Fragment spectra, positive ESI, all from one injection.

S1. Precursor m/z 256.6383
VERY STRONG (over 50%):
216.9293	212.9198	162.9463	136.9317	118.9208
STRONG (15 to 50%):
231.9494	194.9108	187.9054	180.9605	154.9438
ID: Likely inorganic or metal-containing ion. Confidence 0.65. Retention time: 6.4 min.

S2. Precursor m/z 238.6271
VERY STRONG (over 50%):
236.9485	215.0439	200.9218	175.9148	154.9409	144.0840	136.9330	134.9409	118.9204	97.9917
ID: Likely inorganic or metal-containing ion. Confidence 0.65. Retention time: 6.4 min.

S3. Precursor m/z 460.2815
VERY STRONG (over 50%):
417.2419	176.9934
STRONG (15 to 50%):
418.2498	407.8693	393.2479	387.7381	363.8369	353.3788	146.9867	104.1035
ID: Ion formula probably C21H44NNaO6P+. A better scan would help confirm this. Some main peaks are unassigned, so the spectrum may be mixed. Retention time: 6.4 min.

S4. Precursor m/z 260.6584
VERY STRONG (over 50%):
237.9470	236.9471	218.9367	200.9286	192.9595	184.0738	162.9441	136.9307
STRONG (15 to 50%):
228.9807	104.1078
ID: Likely inorganic or metal-containing ion. Confidence 0.65. Retention time: 6.5 min.

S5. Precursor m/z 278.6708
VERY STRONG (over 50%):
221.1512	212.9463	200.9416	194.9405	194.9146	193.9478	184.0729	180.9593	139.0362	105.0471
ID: Likely inorganic or metal-containing ion. Confidence 0.65. Retention time: 6.5 min.

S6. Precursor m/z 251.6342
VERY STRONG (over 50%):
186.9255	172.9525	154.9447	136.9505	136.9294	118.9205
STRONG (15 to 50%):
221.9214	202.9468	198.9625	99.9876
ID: Likely inorganic or metal-containing ion. Confidence 0.65. Retention time: 6.5 min.

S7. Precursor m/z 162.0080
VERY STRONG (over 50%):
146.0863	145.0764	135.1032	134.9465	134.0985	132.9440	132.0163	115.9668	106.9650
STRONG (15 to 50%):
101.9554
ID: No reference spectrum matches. No formula scored well. Retention time: 6.5 min.

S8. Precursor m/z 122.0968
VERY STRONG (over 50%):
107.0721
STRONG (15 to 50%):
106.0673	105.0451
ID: Composition C8H12N+; not identified further. A better scan would help confirm this. Retention time: 6.5 min.

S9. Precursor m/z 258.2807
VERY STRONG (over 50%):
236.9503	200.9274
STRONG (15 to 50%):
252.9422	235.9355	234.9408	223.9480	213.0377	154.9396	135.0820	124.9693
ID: Ion formula probably C16H36NO+. A better scan would help confirm this. Some main peaks are unassigned, so the spectrum may be mixed. Retention time: 6.5 min.

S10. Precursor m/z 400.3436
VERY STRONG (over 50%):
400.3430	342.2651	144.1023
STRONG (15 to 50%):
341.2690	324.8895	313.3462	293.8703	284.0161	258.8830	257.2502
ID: Ion formula probably C23H46NO4+. Some main peaks are unassigned, so the spectrum may be mixed. Retention time: 6.5 min.

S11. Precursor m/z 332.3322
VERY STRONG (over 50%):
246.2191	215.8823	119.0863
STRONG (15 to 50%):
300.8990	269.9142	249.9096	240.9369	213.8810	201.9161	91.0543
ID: Ion formula probably C23H42N+. A better scan would help confirm this. Some main peaks are unassigned, so the spectrum may be mixed. Retention time: 6.5 min.

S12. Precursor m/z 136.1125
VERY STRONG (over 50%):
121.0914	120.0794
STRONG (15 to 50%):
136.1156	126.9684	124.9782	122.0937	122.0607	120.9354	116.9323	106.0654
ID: Composition C9H14N+; not identified further. A better scan would help confirm this. Some main peaks are unassigned, so the spectrum may be mixed. Retention time: 6.5 min.

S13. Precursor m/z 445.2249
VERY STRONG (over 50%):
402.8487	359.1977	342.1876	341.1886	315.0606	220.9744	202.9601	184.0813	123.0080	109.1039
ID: Ion formula probably C20H38NaO7S+. A better scan would help confirm this. Some main peaks are unassigned, so the spectrum may be mixed. Retention time: 6.6 min.

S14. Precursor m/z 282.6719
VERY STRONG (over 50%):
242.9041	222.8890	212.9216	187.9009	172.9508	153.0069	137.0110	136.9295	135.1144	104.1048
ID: Likely inorganic or metal-containing ion. Confidence 0.65. Retention time: 6.6 min.

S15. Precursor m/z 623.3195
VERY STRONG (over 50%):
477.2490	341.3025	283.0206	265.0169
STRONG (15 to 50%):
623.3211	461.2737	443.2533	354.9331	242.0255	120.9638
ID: Ion formula probably C27H53NaO12P+. Another ion of the same compound would help confirm this. Retention time: 6.7 min.

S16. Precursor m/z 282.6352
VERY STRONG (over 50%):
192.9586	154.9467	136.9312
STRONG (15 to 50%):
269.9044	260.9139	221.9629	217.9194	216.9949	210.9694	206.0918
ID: Likely inorganic or metal-containing ion. Confidence 0.65. Retention time: 6.7 min.

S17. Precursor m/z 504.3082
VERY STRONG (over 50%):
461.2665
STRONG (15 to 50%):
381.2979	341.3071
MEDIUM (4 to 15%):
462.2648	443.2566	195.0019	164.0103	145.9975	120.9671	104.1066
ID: A weak lead: LPE 18:0, C23H48NO7P, [M+Na]+. Confidence 0.61. Retention time: 6.7 min.
Assigned peaks: m/z 104.1066 C5H14NO+ | m/z 341.3071 C21H41O3+ loss of C2H7NNaO4P | m/z 381.2979 C21H42NaO4+ loss of C2H6NO3P | m/z 443.2566 C21H41NaO6P+ loss of C2H7NO | m/z 461.2665 C21H43NaO7P+ loss of C2H5N

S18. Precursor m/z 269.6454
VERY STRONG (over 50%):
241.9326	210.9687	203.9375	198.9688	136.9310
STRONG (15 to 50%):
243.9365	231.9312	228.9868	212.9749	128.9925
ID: Likely inorganic or metal-containing ion. Confidence 0.65. Retention time: 6.8 min.

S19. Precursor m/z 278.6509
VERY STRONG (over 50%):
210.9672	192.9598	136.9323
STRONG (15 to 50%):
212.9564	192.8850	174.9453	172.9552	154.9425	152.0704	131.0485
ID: Likely inorganic or metal-containing ion. Confidence 0.65. Retention time: 6.8 min.

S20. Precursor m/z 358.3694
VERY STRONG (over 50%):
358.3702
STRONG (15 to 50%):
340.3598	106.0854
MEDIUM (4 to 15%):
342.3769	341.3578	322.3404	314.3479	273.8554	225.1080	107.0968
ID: Composition C22H48NO2+; not identified further. A better scan would help confirm this. Retention time: 6.8 min.

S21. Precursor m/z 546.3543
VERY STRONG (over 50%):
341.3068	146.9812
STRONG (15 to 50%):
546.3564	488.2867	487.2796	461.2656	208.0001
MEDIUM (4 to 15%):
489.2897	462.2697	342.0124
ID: Ion formula probably C26H54NNaO7P+. A better scan would help confirm this. Retention time: 6.8 min.

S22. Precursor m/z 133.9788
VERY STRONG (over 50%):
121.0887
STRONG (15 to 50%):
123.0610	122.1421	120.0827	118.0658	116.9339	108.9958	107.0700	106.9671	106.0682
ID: Likely inorganic or metal-containing ion. A better scan would help confirm this. Confidence 0.51. Retention time: 6.8 min.

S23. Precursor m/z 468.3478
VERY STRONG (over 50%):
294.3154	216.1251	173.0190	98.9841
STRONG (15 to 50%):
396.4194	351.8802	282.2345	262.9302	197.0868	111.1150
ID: Ion formula probably C23H51NO6P+. Some main peaks are unassigned, so the spectrum may be mixed. Retention time: 6.9 min.

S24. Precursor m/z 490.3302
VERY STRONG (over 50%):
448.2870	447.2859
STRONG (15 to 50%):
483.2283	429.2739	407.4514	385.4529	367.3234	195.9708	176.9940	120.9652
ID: A weak lead: LPE O-18:0, C23H50NO6P, [M+Na]+. Some main peaks are unassigned, so the spectrum may be mixed. Retention time: 6.9 min.

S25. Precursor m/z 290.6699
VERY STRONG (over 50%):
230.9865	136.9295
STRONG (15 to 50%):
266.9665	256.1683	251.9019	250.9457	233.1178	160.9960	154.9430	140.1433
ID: Likely inorganic or metal-containing ion. Confidence 0.65. Retention time: 6.9 min.

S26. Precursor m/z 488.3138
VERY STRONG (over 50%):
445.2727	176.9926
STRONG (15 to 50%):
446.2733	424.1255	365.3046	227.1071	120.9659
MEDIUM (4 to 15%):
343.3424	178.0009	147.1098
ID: Ion formula probably C23H48NNaO6P+. Retention time: 7.0 min.

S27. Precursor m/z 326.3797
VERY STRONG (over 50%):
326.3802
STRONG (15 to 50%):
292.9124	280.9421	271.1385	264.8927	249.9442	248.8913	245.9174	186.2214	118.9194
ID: Composition C22H48N+; not identified further. A better scan would help confirm this. Some main peaks are unassigned, so the spectrum may be mixed. Retention time: 7.0 min.

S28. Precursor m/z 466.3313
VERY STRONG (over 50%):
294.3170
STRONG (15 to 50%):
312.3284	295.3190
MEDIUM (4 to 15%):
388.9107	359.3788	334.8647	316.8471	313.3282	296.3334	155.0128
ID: Likely the lipid LPE O-18:1 (C23H48NO6P, [M+H]+). Confidence 0.75. Retention time: 7.0 min.
Assigned peaks: m/z 294.3170 C20H40N+ loss of C3H9O6P | m/z 296.3334 C20H42N+ loss of C3H7O6P | m/z 312.3284 C20H42NO+ loss of C3H7O5P

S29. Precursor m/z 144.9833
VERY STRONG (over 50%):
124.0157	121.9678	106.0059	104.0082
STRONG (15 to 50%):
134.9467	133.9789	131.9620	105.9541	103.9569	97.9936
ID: Likely inorganic or metal-containing ion. Confidence 0.80. Retention time: 7.0 min.

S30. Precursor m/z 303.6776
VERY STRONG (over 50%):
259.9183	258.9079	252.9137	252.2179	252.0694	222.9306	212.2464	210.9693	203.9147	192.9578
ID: Likely inorganic or metal-containing ion. Confidence 0.65. Retention time: 7.0 min.

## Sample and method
Source: Homo sapiens
MS platform: maXis
Preparation in this study: Mucus samples analysed by UPLC-MS/MS on a maXis QTOF instrument.
This injection: material: sinus mucus
Data set: CF sinusitis samples
MassIVE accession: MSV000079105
